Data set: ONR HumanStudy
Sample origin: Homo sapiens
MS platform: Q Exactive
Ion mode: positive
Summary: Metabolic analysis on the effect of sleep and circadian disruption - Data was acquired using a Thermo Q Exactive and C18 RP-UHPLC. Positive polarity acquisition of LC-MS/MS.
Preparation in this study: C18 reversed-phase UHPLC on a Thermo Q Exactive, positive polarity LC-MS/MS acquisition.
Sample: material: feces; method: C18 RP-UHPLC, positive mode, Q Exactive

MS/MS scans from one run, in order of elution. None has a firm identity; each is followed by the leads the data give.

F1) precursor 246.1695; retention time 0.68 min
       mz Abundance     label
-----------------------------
  61.0400        21
  69.0702         9   C5H9+
  86.0968         4
  95.0499         4  C6H7O+
  97.0654         5  C6H9O+
  99.0441        21 C5H7O2+
 109.0652         3
 115.0693         3
 115.0768        14
 123.0455        12
 124.0880         6
 127.0764         5 C7H11O2+
 132.1028         5 C6H14NO2+
 143.0711         4
 151.0765         4 C9H11O2+ loss of C3H13NO2
 153.0560         6
 158.9978         5
 167.0718         5
 169.0866         4 C9H13O3+ loss of C3H11NO
 177.0083         6
 182.1194         4
 187.0964       100 C9H15O4+ loss of C3H9N
 188.0737         4
 188.1017        11
 193.0878         4
 195.1037         4
 196.9348         5
 204.9307        16
 206.9495         4
 211.0987         4
 219.0190         5
 224.9616         7
 228.1258         4
 230.1059         3
 237.0309         4
 246.1690        47 C12H24NO4+ precursor
Annotation: Ion formula probably C12H24NO4+.

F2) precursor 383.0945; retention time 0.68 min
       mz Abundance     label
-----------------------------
  85.0291         6 C4H5O2+
  97.0291         7 C5H5O2+
  97.9872         1
 103.0395         2 C4H7O3+
 115.0402         2 C5H7O3+
 127.0406         5
 130.0873         1
 145.0512         2
 157.0514         7
 181.0509         1 C9H9O4+
 185.0421        23 C6H10NaO5+
 186.0478         2
 217.0726         2
 221.0420        16 C9H10NaO5+
 241.2944         1
 325.8655         5
 383.0942       100 C15H20NaO10+ precursor
Annotation: Ion formula probably C15H20NaO10+.

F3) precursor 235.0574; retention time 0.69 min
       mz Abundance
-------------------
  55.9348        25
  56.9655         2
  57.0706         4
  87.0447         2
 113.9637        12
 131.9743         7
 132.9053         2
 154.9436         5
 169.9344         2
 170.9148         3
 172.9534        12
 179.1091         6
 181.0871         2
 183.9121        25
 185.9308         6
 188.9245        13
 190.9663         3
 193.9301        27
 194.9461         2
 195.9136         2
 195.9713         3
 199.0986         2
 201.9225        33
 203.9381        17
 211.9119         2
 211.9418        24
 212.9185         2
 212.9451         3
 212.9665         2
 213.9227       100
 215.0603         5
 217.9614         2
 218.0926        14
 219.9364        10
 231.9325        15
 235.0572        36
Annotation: Reads as inorganic or metal-containing ion. This scan alone may not settle the call.

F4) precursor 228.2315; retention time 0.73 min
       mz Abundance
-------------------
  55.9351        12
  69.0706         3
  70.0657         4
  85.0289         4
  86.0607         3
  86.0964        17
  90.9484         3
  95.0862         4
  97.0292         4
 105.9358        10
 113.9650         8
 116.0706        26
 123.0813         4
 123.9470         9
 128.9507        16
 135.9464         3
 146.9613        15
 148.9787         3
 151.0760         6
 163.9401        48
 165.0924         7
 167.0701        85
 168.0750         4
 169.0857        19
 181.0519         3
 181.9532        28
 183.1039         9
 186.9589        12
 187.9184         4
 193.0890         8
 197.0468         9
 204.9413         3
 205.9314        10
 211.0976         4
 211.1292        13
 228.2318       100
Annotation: Ion formula probably C14H30NO+. This scan alone may not settle the call. Some main peaks are unassigned, so the spectrum may be mixed.

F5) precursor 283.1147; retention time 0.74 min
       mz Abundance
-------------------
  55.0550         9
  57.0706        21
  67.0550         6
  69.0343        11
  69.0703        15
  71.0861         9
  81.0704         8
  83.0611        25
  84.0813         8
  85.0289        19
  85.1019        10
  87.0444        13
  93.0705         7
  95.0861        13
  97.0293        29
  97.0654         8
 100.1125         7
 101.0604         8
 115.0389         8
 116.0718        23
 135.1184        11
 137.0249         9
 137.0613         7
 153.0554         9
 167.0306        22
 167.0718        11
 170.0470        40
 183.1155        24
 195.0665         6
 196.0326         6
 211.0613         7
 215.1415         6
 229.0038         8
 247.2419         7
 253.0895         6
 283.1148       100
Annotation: Fragments with one fitting formula: 116.0718 C5H10NO2+, 115.0389 C5H7O3+, 100.1125 C6H14N+, 97.0293 C5H5O2+, 95.0861 C7H11+, 93.0705 C7H9+, 87.0444 C4H7O2+, 85.1019 C6H13+, 85.0289 C4H5O2+, 84.0813 C5H10N+, 83.0611 C4H7N2+, 81.0704 C6H9+, 71.0861 C5H11+, 69.0703 C5H9+, 69.0343 C4H5O+, 67.0550 C5H7+, 57.0706 C4H9+, 55.0550 C4H7+. Candidate ion formulas, none certain: C10H15N6O4+ (85% of fragment height). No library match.

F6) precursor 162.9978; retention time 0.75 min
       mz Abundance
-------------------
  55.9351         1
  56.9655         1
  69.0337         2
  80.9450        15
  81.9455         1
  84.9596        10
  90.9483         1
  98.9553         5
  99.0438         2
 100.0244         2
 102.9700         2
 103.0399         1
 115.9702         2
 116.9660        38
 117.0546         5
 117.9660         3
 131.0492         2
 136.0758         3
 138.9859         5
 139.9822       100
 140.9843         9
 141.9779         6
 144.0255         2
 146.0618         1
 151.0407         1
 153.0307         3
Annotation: Reads as inorganic or metal-containing ion.

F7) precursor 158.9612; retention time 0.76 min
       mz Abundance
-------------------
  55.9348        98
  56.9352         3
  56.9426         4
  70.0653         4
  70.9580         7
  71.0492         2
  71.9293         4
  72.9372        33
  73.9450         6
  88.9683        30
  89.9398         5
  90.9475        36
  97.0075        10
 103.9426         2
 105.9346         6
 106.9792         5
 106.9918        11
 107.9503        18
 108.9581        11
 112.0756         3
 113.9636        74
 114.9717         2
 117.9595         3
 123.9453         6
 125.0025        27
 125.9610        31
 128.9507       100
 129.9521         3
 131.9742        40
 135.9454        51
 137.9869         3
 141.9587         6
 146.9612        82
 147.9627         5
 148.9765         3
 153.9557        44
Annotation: Reads as inorganic or metal-containing ion.

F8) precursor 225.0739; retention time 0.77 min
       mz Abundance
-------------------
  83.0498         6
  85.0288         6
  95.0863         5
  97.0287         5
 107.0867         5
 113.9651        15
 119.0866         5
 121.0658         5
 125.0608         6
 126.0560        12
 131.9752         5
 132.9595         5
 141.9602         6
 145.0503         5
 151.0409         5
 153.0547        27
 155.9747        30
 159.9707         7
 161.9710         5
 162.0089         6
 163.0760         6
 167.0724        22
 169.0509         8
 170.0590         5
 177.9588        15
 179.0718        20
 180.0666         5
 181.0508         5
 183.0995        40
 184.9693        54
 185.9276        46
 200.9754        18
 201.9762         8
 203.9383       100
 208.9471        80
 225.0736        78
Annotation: Ion formula probably C9H14NaO5+. This ion alone may not settle the call. Some main peaks are unassigned, so the spectrum may be mixed.
